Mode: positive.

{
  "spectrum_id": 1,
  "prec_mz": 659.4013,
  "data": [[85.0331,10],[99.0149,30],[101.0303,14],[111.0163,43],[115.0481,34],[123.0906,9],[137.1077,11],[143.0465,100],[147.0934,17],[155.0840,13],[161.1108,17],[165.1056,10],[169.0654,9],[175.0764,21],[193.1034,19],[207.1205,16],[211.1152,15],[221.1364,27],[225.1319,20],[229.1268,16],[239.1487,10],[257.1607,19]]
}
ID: Low-mass fragments fit 137.1077 C8H13N2+. Formula: undetermined. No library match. Observed at 3.7 min.

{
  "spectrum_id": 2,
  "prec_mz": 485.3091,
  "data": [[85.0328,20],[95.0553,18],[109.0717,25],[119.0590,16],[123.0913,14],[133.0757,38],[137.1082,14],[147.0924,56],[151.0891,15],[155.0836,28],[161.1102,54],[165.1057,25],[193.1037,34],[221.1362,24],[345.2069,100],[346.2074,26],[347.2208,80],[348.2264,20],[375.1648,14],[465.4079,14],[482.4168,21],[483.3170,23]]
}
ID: Low-mass fragments fit 133.0757 C8H9N2+, 123.0913 C7H11N2+. Formula: undetermined. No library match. Observed at 3.8 min.

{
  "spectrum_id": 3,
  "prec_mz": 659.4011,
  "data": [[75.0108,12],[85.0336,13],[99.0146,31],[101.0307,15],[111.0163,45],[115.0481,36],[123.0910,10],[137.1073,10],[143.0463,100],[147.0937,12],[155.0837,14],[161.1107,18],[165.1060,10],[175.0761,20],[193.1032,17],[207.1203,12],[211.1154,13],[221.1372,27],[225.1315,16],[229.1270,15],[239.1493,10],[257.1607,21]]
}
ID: Low-mass fragments fit 137.1073 C8H13N2+. Formula: undetermined. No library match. Observed at 3.8 min.

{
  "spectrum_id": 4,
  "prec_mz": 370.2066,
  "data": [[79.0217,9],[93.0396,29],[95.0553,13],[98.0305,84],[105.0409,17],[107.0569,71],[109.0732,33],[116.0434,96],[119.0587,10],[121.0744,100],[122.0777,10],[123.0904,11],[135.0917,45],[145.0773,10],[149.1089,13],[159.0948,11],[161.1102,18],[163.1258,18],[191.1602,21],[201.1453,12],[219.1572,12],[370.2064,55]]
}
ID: Low-mass fragments fit 135.0917 C8H11N2+. Formula: undetermined. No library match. Observed at 3.2 min.

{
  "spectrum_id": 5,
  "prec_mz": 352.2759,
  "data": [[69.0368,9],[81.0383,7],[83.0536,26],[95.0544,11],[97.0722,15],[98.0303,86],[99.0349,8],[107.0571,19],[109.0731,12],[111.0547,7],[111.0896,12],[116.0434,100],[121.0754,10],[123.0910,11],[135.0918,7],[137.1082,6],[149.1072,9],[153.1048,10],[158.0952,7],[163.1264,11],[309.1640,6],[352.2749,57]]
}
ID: Low-mass fragments fit 149.1072 C9H13N2+, 135.0918 C8H11N2+, 121.0754 C7H9N2+, 111.0547 C5H7N2O+. Formula: undetermined. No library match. Observed at 3.9 min.

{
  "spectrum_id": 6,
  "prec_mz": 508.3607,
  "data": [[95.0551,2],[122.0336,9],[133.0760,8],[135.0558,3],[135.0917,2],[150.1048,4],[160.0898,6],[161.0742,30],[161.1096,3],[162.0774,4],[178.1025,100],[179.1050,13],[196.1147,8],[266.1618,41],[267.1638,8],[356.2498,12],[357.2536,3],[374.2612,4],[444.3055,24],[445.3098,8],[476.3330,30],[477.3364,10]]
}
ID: Mass differences fit CH4O to 476.3330. Low-mass fragments fit 133.0760 C8H9N2+. Formula: undetermined. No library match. Observed at 3.6 min.

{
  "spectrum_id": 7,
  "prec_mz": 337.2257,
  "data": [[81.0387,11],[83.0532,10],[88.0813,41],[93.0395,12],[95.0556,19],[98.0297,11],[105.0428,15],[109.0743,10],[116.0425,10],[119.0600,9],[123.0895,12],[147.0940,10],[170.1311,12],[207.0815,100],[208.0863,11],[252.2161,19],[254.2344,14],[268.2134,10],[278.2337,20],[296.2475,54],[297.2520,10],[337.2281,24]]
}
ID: Low-mass fragments fit 119.0600 C7H7N2+. Formula: undetermined. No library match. Observed at 3.3 min.

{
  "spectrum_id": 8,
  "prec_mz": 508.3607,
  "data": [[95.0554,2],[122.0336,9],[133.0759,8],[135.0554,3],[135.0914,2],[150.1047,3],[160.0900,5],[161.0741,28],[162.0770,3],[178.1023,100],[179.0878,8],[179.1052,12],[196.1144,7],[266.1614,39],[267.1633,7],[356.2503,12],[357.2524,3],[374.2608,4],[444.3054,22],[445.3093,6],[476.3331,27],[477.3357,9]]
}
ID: Mass differences fit CH4O to 476.3331. Low-mass fragments fit 133.0759 C8H9N2+. Formula: undetermined. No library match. Observed at 3.6 min.

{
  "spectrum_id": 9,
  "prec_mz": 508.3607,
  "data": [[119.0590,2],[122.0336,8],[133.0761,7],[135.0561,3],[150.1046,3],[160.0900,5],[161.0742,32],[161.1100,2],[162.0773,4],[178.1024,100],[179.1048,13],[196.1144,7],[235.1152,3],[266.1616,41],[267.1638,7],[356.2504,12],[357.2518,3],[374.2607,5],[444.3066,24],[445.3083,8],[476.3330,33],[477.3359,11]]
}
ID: Mass differences fit CH4O to 476.3330. Low-mass fragments fit 133.0761 C8H9N2+. Formula: undetermined. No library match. Observed at 3.5 min.

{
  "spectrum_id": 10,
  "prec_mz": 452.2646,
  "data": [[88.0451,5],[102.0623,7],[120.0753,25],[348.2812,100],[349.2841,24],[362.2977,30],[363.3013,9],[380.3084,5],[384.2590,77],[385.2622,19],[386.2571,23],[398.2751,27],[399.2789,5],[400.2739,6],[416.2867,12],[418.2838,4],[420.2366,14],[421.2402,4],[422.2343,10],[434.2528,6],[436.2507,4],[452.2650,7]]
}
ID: Mass differences fit CH4O to 420.2366, HCl to 416.2867. Formula: undetermined. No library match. Observed at 4.0 min.

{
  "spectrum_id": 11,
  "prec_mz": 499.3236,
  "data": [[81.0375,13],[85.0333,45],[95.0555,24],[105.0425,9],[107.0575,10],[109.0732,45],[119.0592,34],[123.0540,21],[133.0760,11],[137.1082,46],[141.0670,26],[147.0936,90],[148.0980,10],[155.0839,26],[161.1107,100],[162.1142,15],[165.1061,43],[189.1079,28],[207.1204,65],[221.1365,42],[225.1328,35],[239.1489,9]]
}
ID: Low-mass fragments fit 133.0760 C8H9N2+. Formula: undetermined. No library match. Observed at 4.2 min.

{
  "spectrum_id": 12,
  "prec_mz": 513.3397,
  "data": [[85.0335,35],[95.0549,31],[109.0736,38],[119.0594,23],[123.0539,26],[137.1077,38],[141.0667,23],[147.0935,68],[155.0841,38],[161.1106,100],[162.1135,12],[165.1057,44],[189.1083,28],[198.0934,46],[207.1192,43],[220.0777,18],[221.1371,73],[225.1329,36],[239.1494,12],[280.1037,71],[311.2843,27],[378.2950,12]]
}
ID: Low-mass fragments fit 137.1077 C8H13N2+. Formula: undetermined. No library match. Observed at 4.0 min.

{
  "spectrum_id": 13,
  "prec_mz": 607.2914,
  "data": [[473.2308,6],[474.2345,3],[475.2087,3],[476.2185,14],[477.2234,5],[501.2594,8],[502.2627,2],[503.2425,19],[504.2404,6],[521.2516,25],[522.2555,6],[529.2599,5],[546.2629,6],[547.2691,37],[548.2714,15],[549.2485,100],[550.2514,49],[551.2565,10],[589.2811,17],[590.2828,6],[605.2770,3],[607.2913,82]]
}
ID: Mass differences fit H2O to 589.2811, C2H4O2 to 547.2691. Formula: undetermined. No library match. Observed at 4.0 min.

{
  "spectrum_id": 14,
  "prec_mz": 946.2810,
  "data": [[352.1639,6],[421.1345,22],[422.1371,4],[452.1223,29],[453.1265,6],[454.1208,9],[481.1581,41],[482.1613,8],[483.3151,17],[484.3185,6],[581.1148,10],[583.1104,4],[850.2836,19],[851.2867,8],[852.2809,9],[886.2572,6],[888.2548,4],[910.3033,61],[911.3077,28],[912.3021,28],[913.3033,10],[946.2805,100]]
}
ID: Mass differences fit HCl to 910.3033, C2H4O2 to 886.2572. Formula: undetermined. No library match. Observed at 3.1 min.

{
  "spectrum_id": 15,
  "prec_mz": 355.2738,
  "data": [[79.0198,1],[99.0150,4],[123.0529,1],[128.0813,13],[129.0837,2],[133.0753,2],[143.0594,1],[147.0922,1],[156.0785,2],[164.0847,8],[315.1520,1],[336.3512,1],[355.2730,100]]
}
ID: Low-mass fragments fit 147.0922 C9H11N2+, 128.0813 C5H10N3O+. Formula: undetermined. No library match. Observed at 3.6 min.

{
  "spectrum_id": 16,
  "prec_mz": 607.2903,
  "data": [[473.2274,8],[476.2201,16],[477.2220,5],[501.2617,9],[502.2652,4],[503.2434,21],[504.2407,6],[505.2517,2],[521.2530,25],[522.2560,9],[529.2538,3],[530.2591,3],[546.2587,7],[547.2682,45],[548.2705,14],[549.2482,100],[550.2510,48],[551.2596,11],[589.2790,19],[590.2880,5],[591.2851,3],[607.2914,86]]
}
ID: Mass differences fit H2O to 589.2790, C2H4O2 to 547.2682. Formula candidates: C37H37F2N4O2+ 0.09. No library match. Observed at 3.9 min.

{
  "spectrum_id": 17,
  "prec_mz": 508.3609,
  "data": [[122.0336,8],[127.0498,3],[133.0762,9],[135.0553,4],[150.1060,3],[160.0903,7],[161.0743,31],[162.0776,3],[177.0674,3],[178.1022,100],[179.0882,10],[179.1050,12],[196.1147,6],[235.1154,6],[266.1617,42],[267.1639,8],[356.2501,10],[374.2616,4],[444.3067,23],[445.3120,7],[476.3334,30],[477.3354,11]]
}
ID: Mass differences fit CH4O to 476.3334. Low-mass fragments fit 133.0762 C8H9N2+. Formula: undetermined. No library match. Observed at 3.5 min.

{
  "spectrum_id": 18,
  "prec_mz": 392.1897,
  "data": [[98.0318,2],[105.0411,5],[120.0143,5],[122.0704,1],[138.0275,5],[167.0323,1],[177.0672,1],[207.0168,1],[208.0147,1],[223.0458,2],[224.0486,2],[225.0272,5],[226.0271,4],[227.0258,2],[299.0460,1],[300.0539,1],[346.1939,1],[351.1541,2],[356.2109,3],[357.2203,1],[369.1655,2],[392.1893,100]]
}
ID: Formula: undetermined. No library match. Observed at 3.2 min.

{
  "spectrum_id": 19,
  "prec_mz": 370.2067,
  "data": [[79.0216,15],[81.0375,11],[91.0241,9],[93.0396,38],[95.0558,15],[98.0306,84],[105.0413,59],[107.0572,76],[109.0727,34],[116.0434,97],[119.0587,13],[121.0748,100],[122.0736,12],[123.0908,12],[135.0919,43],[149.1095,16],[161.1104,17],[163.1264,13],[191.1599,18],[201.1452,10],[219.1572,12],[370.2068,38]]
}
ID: Low-mass fragments fit 135.0919 C8H11N2+. Formula: undetermined. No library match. Observed at 3.3 min.

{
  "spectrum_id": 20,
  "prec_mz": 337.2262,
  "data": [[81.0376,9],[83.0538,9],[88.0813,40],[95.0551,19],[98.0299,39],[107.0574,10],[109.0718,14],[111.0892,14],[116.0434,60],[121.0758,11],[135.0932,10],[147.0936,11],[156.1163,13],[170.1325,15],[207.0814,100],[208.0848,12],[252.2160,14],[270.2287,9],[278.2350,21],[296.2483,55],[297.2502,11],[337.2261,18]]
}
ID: Low-mass fragments fit 121.0758 C7H9N2+. Formula: undetermined. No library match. Observed at 3.3 min.

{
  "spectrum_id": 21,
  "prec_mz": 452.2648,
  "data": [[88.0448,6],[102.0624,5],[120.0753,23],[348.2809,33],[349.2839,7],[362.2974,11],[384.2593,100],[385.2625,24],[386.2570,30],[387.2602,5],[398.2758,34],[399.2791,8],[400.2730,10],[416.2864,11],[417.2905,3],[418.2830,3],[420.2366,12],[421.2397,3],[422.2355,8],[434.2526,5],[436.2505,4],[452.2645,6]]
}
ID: Mass differences fit CH4O to 420.2366, HCl to 416.2864. Formula: undetermined. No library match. Observed at 4.0 min.

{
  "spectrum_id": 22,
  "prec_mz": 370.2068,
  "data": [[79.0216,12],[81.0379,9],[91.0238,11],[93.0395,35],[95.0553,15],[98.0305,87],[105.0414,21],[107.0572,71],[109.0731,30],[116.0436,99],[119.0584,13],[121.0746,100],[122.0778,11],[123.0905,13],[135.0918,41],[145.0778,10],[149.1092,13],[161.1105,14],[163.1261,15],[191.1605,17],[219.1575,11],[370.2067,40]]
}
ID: Low-mass fragments fit 135.0918 C8H11N2+. Formula: undetermined. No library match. Observed at 3.2 min.

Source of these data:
Organism: Moorena bouillonii
MS platform: impact HD
Shrimp association: shrimp
Setting: Saipan
Extract: dichloromethane-methanol (2:1)
Material: cyanobacterial biomass
Latitude and longitude as deposited: 15.16 N, 145.76 E
Dataset: Moorena bouillonii extracts
Tags: Cyanobacterium, Moorena bouillonii
Accession: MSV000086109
